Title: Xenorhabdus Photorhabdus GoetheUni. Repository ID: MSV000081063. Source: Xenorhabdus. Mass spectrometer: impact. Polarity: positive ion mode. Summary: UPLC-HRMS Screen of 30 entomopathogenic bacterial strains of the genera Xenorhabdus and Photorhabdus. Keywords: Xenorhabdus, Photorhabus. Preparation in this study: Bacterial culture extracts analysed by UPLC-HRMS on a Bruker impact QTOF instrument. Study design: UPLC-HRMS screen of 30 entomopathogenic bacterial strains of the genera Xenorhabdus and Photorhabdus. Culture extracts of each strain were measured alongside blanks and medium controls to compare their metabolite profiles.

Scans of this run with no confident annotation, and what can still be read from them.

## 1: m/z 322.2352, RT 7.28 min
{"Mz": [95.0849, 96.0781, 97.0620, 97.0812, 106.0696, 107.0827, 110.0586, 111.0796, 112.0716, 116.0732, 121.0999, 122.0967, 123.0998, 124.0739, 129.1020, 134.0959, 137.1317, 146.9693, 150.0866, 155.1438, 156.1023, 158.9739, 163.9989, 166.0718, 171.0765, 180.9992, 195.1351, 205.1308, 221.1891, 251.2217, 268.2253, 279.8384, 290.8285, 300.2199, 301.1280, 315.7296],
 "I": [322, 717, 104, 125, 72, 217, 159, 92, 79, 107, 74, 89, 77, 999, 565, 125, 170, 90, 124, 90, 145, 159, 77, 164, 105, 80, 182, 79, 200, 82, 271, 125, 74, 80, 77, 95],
 "assignment": ["C7H11+", "C6H10N+", "", "", "", "C8H11+", "C6H8NO+", "C7H11O+", "", "", "C9H13+", "C8H12N+", "", "C7H10NO+ loss of C12H22O2", "", "C9H12N+ loss of C10H20O3", "C10H17+ loss of C9H15NO3", "", "", "", "", "", "", "", "", "", "C12H19O2+ loss of C7H13NO", "", "C15H25O+ loss of C4H7NO2", "", "C16H30NO2+ loss of C3H2O", "", "", "", "", ""]}
Ion formula probably C19H32NO3+. Estimated probability 0.87.
Chance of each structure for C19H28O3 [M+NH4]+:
- 6beta-hydroxytestosterone, CC12CCC(=O)C=C1C(O)CC1C2CCC2(C)C(O)CCC12 (10%)
- none of these (90%)

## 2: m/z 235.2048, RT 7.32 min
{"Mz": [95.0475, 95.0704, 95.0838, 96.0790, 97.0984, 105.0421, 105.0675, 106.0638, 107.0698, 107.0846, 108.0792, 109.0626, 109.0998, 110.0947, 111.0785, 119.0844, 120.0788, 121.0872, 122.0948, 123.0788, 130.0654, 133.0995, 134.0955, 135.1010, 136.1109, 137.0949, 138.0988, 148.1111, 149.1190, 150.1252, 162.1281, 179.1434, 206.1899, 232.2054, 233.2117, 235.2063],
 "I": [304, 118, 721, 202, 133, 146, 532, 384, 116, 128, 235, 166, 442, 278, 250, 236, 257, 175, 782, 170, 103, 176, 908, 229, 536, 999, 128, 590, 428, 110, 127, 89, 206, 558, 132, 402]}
Low-mass fragments fit 97.0984 C7H13+.

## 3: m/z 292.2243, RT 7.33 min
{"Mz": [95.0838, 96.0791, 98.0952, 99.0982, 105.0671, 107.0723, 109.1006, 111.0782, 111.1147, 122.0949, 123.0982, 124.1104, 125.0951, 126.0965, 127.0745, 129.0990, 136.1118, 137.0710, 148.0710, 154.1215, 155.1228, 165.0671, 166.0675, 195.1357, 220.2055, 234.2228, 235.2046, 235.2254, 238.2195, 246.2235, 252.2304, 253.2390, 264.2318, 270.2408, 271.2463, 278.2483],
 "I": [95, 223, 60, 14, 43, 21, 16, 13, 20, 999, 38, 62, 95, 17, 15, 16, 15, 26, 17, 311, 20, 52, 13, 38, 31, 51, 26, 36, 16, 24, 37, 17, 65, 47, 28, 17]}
Tentative formulas, best first: C18H30NO2+, score 0.69. The first would be C18H29NO2 as [M+H]+. Assuming C18H30NO2+: fragments: 264.2318 C17H30NO+, 154.1215 C9H16NO+, 125.0951 C8H13O+, 124.1104 C8H14N+, 122.0949 C8H12N+, 105.0671 C8H9+, 98.0952 C6H12N+, 96.0791 C6H10N+, 95.0838 C7H11+.

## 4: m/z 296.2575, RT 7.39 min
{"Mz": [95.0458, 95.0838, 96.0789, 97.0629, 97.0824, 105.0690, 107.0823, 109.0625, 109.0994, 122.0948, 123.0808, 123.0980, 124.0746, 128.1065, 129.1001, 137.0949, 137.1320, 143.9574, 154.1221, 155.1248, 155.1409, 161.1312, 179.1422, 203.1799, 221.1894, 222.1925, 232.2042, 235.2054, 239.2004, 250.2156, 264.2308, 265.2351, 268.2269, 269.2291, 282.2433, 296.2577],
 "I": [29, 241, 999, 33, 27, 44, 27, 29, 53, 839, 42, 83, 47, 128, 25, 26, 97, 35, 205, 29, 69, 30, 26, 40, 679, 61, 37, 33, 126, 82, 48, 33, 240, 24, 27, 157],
 "assignment": ["", "C7H11+", "C6H10N+", "", "", "C8H9+ loss of C10H25NO2", "", "", "C8H13+ loss of C10H21NO2", "C8H12N+ loss of C10H22O2", "C8H11O+ loss of C10H23NO", "", "C7H10NO+ loss of C11H24O", "C7H14NO+ loss of C11H20O", "", "", "C10H17+ loss of C8H17NO2", "", "C9H16NO+ loss of C9H18O", "", "C10H19O+ loss of C8H15NO", "", "", "", "C15H25O+ loss of C3H9NO", "", "", "", "C15H27O2+ loss of C3H7N", "C16H28NO+ loss of C2H6O", "C17H30NO+ loss of CH4O", "", "C16H30NO2+ loss of C2H4", "", "", "C18H34NO2+ precursor"]}
C18H34NO2+; most likely C18H33NO2 as [M+H]+. No structure assigned. Estimated probability 0.73.

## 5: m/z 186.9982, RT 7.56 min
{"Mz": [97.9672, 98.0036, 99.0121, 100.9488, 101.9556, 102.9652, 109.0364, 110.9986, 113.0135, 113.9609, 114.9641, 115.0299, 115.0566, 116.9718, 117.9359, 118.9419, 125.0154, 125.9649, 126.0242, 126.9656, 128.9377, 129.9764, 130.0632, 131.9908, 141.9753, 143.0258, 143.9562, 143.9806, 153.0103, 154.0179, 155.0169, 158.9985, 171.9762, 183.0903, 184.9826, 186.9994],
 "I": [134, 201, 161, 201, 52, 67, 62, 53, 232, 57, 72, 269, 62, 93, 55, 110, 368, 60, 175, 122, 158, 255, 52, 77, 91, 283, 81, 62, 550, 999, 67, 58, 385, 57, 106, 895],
 "assignment": ["C3NOS+ loss of C3H7NS", "C4H4NS+ loss of C2H3NOS", "", "C3HS2+ loss of C3H6N2O", "", "C3H3S2+ loss of C3H4N2O", "", "C4H3N2S+ loss of C2H4OS", "", "", "C4H3S2+ loss of C2H4N2O", "C4H7N2S+ loss of C2OS", "", "", "", "", "C5H5N2S+ loss of CH2OS", "", "", "C5H3S2+ loss of CH4N2O", "", "C4H4NS2+ loss of C2H3NO", "", "C4H6NS2+ loss of C2HNO", "C5H4NS2+ loss of CH3NO", "C5H7N2OS+ loss of CS", "C4H2NOS2+ loss of C2H5N", "", "C6H5N2OS+ loss of H2S", "", "", "", "", "", "", "C6H7N2OS2+ precursor"]}
C6H7N2OS2+; most likely C6H6N2OS2 as [M+H]+. No structure assigned. Estimated probability 0.78.

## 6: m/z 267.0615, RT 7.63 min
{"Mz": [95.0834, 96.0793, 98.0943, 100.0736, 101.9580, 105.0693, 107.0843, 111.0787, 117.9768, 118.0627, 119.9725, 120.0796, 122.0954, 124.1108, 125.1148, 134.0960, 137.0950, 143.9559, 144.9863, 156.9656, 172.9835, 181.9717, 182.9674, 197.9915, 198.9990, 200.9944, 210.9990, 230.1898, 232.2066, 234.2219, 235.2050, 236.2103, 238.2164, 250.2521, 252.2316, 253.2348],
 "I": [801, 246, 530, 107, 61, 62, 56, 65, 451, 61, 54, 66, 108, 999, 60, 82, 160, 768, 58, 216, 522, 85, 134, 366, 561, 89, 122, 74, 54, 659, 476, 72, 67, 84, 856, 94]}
Losses from the precursor: C4H8 to 210.9990, C5H8 to 198.9990. Low-mass fragments fit 105.0693 C8H9+, 98.0943 C6H12N+.

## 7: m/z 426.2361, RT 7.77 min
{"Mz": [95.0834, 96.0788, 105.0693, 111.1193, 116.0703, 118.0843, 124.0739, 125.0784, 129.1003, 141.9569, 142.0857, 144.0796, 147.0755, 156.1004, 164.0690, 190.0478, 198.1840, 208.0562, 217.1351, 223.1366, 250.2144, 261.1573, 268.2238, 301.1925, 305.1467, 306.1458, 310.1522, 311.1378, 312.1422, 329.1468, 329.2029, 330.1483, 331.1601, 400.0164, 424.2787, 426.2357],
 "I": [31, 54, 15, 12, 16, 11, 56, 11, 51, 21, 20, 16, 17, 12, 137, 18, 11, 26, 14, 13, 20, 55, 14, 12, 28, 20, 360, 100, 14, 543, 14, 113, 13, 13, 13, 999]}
Tentative formulas, best first: C24H32N3O4+, score 0.35.

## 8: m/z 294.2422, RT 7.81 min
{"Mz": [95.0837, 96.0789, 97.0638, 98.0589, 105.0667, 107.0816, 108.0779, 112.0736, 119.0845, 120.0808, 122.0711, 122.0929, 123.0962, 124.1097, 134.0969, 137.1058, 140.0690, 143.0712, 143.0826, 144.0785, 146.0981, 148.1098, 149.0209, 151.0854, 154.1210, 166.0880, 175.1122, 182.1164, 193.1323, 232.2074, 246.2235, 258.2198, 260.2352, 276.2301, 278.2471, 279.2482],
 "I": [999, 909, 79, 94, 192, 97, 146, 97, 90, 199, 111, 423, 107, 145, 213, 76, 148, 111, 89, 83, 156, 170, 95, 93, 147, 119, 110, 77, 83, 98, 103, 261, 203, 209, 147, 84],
 "assignment": ["C7H11+ loss of C11H21NO2", "C6H10N+ loss of C12H22O2", "C6H9O+ loss of C12H23NO", "C5H8NO+ loss of C13H24O", "", "", "C7H10N+ loss of C11H22O2", "C6H10NO+ loss of C12H22O", "C9H11+ loss of C9H21NO2", "C8H10N+ loss of C10H22O2", "", "", "", "C8H14N+ loss of C10H18O2", "C9H12N+ loss of C9H20O2", "", "C7H10NO2+ loss of C11H22", "", "C11H11+ loss of C7H21NO2", "C10H10N+ loss of C8H22O2", "", "C10H14N+ loss of C8H18O2", "", "", "C9H16NO+ loss of C9H16O", "", "", "C10H16NO2+ loss of C8H16", "", "", "", "C18H28N+ loss of 2 H2O", "", "C18H30NO+ loss of H2O", "", ""]}
Ion formula probably C18H32NO2+. Estimated probability 0.84.

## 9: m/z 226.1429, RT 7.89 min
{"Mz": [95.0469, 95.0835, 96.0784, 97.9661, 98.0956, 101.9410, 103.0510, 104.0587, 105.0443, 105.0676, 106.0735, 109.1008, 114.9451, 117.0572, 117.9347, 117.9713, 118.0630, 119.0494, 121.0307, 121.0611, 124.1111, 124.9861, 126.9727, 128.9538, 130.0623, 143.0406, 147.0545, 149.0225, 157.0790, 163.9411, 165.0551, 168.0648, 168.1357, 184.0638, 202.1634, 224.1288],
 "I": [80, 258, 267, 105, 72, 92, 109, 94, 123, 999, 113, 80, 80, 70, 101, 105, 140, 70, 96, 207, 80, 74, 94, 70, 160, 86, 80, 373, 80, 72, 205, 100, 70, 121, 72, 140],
 "assignment": ["C6H7O+ loss of C6H13NO2", "C7H11+ loss of C5H9NO3", "C6H10N+ loss of C6H10O3", "", "C6H12N+ loss of C6H8O3", "", "", "", "", "C8H9+ loss of C4H11NO3", "", "C8H13+ loss of C4H7NO3", "", "", "", "", "C8H8N+ loss of C4H12O3", "C8H7O+ loss of C4H13NO2", "", "", "C8H14N+ loss of C4H6O3", "", "", "", "C9H8N+ loss of C3H12O3", "", "", "", "", "", "", "C8H10NO3+ loss of C4H10", "C10H18NO+ loss of C2H2O2", "", "", ""]}
Ion formula probably C12H20NO3+. Estimated probability 0.87.

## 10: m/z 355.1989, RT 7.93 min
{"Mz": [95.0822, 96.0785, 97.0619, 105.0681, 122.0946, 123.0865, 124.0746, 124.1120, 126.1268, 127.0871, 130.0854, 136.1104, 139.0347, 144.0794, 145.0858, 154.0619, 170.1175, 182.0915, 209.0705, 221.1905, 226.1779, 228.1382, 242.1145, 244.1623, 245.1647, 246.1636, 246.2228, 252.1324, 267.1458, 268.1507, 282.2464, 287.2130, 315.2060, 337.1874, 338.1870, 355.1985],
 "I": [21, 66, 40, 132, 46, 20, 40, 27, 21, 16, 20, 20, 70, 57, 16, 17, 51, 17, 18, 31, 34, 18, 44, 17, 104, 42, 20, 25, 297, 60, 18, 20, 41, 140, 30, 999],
 "assignment": ["", "C6H10N+", "", "C8H9+", "C8H12N+", "", "C7H10NO+", "C8H14N+", "C8H16N+", "C6H11N2O+", "C6H12NO2+", "C9H14N+", "", "C10H10N+", "", "C11H8N+", "C9H16NO2+ loss of C12H11NO", "", "C13H9N2O+ loss of C8H18O2", "", "", "C15H18NO+ loss of C6H9NO2", "C15H16NO2+ loss of C6H11NO", "", "C15H21N2O+ loss of C6H6O2", "", "", "", "C17H19N2O+ loss of C4H8O2", "", "", "", "", "C21H25N2O2+ loss of H2O", "", "C21H27N2O3+ precursor"]}
Ion formula probably C21H27N2O3+. Estimated probability 0.51.

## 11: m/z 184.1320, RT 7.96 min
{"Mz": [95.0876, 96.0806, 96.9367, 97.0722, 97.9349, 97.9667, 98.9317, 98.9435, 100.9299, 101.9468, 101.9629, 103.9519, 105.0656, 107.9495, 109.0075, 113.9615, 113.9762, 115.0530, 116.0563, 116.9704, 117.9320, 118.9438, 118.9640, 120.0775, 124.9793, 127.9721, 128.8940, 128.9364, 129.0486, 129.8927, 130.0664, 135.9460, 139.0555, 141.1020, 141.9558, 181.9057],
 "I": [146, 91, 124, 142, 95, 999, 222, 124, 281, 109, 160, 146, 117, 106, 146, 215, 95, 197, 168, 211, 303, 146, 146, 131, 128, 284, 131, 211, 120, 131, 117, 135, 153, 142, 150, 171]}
Ion formula probably C10H18NO2+. Much of the strong signal is not assigned to this ion.

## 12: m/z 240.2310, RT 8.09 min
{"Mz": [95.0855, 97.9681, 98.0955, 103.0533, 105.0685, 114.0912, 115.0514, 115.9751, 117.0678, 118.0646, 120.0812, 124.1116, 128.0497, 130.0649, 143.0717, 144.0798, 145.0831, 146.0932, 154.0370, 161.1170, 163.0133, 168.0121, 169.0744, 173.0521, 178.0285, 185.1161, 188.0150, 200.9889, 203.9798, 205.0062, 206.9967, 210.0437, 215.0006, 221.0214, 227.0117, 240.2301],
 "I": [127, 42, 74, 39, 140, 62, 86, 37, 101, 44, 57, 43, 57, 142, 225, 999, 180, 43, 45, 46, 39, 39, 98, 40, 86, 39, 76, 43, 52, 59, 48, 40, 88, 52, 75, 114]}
The ion is C15H30NO+. This scan alone may not settle the call. Much of the strong signal is not assigned to this ion.

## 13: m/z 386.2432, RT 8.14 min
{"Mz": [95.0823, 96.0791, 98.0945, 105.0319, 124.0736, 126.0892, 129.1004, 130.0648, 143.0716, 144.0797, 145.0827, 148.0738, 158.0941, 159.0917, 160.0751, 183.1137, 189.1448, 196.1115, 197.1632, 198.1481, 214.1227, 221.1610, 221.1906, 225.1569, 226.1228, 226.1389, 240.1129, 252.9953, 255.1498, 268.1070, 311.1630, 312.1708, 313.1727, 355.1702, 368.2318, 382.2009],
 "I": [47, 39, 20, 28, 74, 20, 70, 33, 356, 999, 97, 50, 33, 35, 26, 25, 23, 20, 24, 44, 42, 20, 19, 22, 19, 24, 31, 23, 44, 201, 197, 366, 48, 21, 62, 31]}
Tentative formulas, best first: C22H32N3O3+, score 0.57. The first would be C22H31N3O3 as [M+H]+. Assuming C22H32N3O3+: peaks explained: 368.2318 C22H30N3O2+, 312.1708 C18H22N3O2+, 311.1630 C20H23O3+, 214.1227 C14H16NO+, 198.1481 C11H20NO2+, 148.0738 C9H10NO+, 144.0797 C10H10N+, 129.1004 C6H13N2O+, 124.0736 C7H10NO+.

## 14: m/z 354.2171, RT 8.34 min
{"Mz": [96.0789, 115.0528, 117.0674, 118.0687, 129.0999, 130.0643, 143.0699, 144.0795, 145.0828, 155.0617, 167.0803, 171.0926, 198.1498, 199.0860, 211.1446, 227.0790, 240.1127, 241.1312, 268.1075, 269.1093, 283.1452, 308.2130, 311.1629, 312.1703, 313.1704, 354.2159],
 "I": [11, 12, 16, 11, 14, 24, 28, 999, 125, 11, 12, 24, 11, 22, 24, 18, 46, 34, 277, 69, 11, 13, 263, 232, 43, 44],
 "assignment": ["", "", "", "", "", "", "", "C10H10N+", "", "", "", "", "", "", "", "", "C14H14N3O+ loss of C7H14O", "", "C15H14N3O2+ loss of C6H14", "", "", "", "", "C18H22N3O2+ loss of C3H6", "", "C21H28N3O2+ precursor"]}
Ion formula probably C21H28N3O2+. Likely class: Indoles and derivatives. Estimated probability 0.51.

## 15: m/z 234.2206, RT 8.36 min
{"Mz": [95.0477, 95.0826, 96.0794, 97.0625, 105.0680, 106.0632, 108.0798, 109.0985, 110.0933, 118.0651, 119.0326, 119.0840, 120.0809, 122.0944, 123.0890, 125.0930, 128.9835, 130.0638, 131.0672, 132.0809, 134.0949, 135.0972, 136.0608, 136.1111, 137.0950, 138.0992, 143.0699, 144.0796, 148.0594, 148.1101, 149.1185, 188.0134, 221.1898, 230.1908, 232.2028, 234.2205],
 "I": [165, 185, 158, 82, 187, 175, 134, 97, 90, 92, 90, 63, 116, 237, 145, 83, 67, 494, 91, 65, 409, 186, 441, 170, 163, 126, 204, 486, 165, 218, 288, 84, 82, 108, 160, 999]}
Ion formula probably C16H28N+.

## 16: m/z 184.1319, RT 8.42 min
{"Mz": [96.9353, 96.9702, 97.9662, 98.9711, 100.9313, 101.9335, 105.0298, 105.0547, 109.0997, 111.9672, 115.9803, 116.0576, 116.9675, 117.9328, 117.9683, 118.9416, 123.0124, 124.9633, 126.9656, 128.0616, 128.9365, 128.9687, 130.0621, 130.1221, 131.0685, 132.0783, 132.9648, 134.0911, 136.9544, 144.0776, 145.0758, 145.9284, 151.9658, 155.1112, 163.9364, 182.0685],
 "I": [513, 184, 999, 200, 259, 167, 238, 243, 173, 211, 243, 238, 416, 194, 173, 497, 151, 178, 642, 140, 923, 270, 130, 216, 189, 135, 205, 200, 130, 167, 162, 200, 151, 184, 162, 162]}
Ion formula probably C10H18NO2+. Much of the strong signal is not assigned to this ion.
